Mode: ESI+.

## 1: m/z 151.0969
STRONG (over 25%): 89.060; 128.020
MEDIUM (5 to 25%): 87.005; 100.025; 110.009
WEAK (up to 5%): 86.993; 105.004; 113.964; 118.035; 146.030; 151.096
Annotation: Likely Triethylene glycol, OCCOCCOCCO (C6H14O4, [M+H]+). Likely class: Organooxygen compounds. It comes off at 1947 s.
Peak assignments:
  151.096 precursor
  89.060 C4H9O2+ (piece *CCOCCO)
Possible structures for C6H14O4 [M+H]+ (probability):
  Triethylene glycol, OCCOCCOCCO, p=0.79
  other, p=0.21

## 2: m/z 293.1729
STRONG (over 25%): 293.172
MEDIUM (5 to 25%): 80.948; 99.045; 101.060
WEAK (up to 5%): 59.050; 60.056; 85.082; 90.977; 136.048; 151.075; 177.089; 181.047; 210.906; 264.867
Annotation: Small ions: 101.060 C5H9O2+, 99.045 C5H7O2+. Formula: undetermined. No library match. It comes off at 1934 s.

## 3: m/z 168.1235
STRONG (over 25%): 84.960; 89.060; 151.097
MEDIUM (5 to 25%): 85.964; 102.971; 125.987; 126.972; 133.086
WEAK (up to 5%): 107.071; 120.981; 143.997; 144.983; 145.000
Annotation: [M+NH4]+ of C6H14O4; a weak lead is Triethylene glycol, OCCOCCOCCO or something close to it. Likely class: Organooxygen compounds. It comes off at 1957 s.
Peak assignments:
  151.097 C6H15O4+ (NH3 lost)
  133.086 C6H13O3+ (H2O + NH3 lost)
  107.071 C4H11O3+ (C2H7NO lost)
  89.060 C4H9O2+ (C2H9NO2 lost)
Possible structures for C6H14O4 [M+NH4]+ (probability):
  Triethylene glycol, OCCOCCOCCO, p=0.49
  other, p=0.51

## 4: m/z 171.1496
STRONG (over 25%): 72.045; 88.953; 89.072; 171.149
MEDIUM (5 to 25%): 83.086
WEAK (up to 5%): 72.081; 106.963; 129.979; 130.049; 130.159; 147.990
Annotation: Tentatively 3-Cyclohexyl-1,1-dimethylurea, CN(C)C(=O)NC1CCCCC1 (C9H18N2O, [M+H]+). It comes off at 1961 s.
Peak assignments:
  171.149 precursor
  89.072 C3H9N2O+ (C6H10 lost)
  83.086 C6H11+ (C3H8N2O lost)
  72.081 C4H10N+ (C5H9NO lost)
  72.045 C3H6NO+ (C6H13N lost)
Possible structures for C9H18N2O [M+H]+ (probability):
  3-Cyclohexyl-1,1-dimethylurea, CN(C)C(=O)NC1CCCCC1, p=0.55
  other, p=0.45

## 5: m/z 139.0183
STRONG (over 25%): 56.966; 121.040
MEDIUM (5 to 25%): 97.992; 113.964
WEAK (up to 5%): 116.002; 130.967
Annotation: Likely calcium adduct ion: CaC4H7N2O+. It comes off at 1962 s.

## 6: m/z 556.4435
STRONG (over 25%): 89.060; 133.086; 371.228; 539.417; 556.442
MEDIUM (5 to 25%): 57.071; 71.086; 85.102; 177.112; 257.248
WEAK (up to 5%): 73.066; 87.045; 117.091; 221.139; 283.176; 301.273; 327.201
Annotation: [M+NH4]+ of C28H58O9; a weak lead is Octaethylene glycol monododecyl ether, CCCCCCCCCCCCOCCOCCOCCOCCOCCOCCOCCOCCO or something close to it. Likely class: Organooxygen compounds. It comes off at 1962 s.
Peak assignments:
  556.442 precursor
  539.417 C28H59O9+ (NH3 lost)
  371.228 C16H35O9+
  257.248 C16H33O2+
  177.112 C8H17O4+
  133.086 C6H13O3+
  89.060 C4H9O2+
  87.045 C4H7O2+
  85.102 C6H13+
  73.066 C4H9O+
  71.086 C5H11+
  57.071 C4H9+
Possible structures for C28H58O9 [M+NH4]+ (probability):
  Octaethylene glycol monododecyl ether, CCCCCCCCCCCCOCCOCCOCCOCCOCCOCCOCCOCCO, p=0.57
  other, p=0.43

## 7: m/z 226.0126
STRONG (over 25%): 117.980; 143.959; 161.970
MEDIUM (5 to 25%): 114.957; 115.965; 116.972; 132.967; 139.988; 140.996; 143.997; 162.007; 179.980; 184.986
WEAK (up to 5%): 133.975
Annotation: Likely inorganic or metal-containing ion. It comes off at 1940 s.

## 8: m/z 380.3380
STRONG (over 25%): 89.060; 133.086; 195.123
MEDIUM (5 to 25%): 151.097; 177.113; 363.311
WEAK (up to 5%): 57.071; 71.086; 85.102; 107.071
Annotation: [M+NH4]+ of C20H42O5; a weak lead is 3,6,9,12-Tetraoxatetracosan-1-ol, CCCCCCCCCCCCOCCOCCOCCOCCO or something close to it. Likely class: Organooxygen compounds. It comes off at 1947 s.
Peak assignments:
  363.311 C20H43O5+ (NH3 lost)
  195.123 C8H19O5+
  151.097 C6H15O4+
  85.102 C6H13+
  71.086 C5H11+
  57.071 C4H9+
Possible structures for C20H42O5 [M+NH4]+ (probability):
  3,6,9,12-Tetraoxatetracosan-1-ol, CCCCCCCCCCCCOCCOCCOCCOCCO, p=0.68
  2-[2-[2-(2-dodecan-2-yloxyethoxy)ethoxy]ethoxy]ethanol, CCCCCCCCCCC(C)OCCOCCOCCOCCO, p=0.09
  2-[2-[2-(2-dodecan-3-yloxyethoxy)ethoxy]ethoxy]ethanol, CCCCCCCCCC(CC)OCCOCCOCCOCCO, p=0.06
  other, p=0.17

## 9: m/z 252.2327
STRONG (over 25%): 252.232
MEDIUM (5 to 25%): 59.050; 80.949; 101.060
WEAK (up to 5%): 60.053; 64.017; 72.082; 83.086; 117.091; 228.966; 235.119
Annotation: Formula: undetermined. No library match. It comes off at 1954 s.

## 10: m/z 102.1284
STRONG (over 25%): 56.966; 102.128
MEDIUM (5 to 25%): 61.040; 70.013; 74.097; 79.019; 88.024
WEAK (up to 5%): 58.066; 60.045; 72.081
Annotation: Ion formula probably C6H16N+. It comes off at 1960 s.

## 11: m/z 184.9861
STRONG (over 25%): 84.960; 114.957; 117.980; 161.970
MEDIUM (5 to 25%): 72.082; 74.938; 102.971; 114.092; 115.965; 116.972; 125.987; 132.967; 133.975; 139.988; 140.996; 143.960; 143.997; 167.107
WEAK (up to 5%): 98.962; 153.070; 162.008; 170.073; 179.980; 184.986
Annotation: Likely inorganic or metal-containing ion. It comes off at 1964 s.

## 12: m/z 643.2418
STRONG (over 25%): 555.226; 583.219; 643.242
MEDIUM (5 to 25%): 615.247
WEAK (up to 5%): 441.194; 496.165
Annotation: Ion C34H35N4O9+, likely [M+H]+ of C34H34N4O9; structure open. It comes off at 1945 s.
Peak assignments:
  643.242 precursor
  615.247 C33H35N4O8+ (CO lost)
  583.219 C32H31N4O7+ (C2H4O2 lost)
  441.194 C26H25N4O3+

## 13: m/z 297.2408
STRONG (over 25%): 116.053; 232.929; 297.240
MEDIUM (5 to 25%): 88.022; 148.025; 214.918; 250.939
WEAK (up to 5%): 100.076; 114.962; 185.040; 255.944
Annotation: Ion formula probably C16H34NaO3+. Another ion of the same compound would help confirm this. Much of the strong signal is not assigned to this ion. It comes off at 1946 s.

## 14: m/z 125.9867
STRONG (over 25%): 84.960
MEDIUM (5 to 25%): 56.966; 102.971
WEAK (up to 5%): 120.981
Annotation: Likely calcium adduct ion: CaC3H4NO2+. It comes off at 1948 s.

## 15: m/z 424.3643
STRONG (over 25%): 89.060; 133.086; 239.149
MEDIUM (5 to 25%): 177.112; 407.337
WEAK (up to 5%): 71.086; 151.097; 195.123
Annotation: [M+NH4]+ of C22H46O6; probably Laureth-5, CCCCCCCCCCCCOCCOCCOCCOCCOCCO or a near isomer. Likely class: Organooxygen compounds. It comes off at 1935 s.
Peak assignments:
  407.337 C22H47O6+ (NH3 lost)
  239.149 C10H23O6+
  195.123 C8H19O5+
  151.097 C6H15O4+
Possible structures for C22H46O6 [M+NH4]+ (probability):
  Laureth-5, CCCCCCCCCCCCOCCOCCOCCOCCOCCO, p=0.48
  CCCCCCCCCCC(C)OCCOCCOCCOCCOCCO, p=0.17
  CCCCCCCCCC(CC)OCCOCCOCCOCCOCCO, p=0.09
  CCCCCCCC(CCCC)OCCOCCOCCOCCOCCO, p=0.04
  other, p=0.22

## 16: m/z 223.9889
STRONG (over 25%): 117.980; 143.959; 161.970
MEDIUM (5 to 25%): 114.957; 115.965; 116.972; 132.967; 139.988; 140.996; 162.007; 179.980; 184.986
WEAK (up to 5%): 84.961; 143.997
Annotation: Likely inorganic or metal-containing ion. It comes off at 1947 s.

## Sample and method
Organism: Piper sarmentosum
MS platform: Q Exactive
Material: stem
Dataset: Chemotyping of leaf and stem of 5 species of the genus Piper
Keywords: piper
